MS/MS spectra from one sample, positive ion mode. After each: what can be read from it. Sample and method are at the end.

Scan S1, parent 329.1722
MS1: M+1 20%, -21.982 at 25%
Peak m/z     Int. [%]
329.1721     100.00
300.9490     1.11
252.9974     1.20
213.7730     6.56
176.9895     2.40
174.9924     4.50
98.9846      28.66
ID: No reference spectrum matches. Ranked ion formulas (unconfirmed): C13H30O7P+ (score 0.59, explains 50%). Top candidate: [M+H]+ of C13H29O7P. tR 6.5 min. Energy setting: 40.

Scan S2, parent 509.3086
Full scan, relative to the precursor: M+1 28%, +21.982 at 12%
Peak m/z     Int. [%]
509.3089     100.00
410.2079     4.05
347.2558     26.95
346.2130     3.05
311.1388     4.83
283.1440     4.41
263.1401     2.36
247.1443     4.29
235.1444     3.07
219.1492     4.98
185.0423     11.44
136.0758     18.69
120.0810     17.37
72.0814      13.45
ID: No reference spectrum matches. Formula: undetermined. Neutral losses: C6H10O5 to 347.2558. Small ions: 120.0810 C8H10N+, 72.0814 C4H10N+. tR 6.5 min. Energy setting: 40.

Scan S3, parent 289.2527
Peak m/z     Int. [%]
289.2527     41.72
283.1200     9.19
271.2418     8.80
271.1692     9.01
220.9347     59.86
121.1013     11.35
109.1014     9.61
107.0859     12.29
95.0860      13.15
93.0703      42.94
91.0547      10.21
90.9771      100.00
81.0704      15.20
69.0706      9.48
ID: Ion formula C20H33O+; adduct and structure open. The spectrum may be mixed. tR 6.5 min. Energy setting: 40.

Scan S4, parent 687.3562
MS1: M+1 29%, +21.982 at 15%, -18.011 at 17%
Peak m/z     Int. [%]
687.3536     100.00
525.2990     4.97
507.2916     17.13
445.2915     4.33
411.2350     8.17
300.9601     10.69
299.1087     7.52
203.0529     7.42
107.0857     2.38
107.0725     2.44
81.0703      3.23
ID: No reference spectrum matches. Formula: undetermined. Small ions: 107.0857 C8H11+, 81.0703 C6H9+. tR 6.5 min. Energy setting: 40.

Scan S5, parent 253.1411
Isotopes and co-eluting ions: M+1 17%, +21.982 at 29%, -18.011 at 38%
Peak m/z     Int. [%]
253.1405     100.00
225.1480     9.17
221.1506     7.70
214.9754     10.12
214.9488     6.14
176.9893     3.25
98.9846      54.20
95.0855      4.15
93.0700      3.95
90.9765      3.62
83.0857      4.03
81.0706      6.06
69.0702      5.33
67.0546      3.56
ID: Ion C12H22NaO4+, likely [M+Na]+ of C12H22O4; structure open. tR 6.5 min. Energy setting: 40.
Peak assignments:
- 253.1405 precursor
- 95.0855 C7H11+
- 93.0700 C7H9+
- 83.0857 C6H11+
- 81.0706 C6H9+
- 69.0702 C5H9+
- 67.0546 C5H7+

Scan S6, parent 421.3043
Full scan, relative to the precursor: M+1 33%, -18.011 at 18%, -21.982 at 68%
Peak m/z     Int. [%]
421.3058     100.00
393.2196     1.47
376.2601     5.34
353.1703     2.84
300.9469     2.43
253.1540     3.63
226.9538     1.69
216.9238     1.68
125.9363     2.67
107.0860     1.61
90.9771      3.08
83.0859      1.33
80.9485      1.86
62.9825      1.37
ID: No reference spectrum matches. Formula: undetermined. Small ions: 107.0860 C8H11+, 83.0859 C6H11+. tR 6.5 min. Energy setting: 40.

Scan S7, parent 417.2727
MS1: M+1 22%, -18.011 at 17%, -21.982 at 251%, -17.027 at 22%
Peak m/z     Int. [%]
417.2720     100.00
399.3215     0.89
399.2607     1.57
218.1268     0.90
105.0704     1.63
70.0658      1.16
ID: Ion C22H38N2NaO4+, likely [M+Na]+ of C22H38N2O4; structure open. This ion alone may not settle the call. tR 6.5 min. Energy setting: 40.
Peak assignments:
- 417.2720 precursor
- 105.0704 C8H9+
- 70.0658 C4H8N+

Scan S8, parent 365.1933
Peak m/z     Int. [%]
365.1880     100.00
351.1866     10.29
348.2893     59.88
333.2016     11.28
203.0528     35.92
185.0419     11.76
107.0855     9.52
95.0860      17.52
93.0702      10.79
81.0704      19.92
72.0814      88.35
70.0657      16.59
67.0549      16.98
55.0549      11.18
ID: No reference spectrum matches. Formula: undetermined. Small ions: 107.0855 C8H11+, 95.0860 C7H11+, 93.0702 C7H9+, 81.0704 C6H9+, 72.0814 C4H10N+, 70.0657 C4H8N+, 67.0549 C5H7+, 55.0549 C4H7+. The spectrum may be mixed. tR 6.5 min. Energy setting: 40.

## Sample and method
Organism: Triticum aestivum
MS platform: Thermo Q Exactive HF-X Orbitrap
Sample metadata: method: positive polarity, C18; strain: Zhoumai 22; material: grain; extract: 80% methanol; cultivar: ZM22; chromatography: Reversed phase; Thermo Hypersil GOLD C18 (100 x 2.1mm, 1.9um)
Study: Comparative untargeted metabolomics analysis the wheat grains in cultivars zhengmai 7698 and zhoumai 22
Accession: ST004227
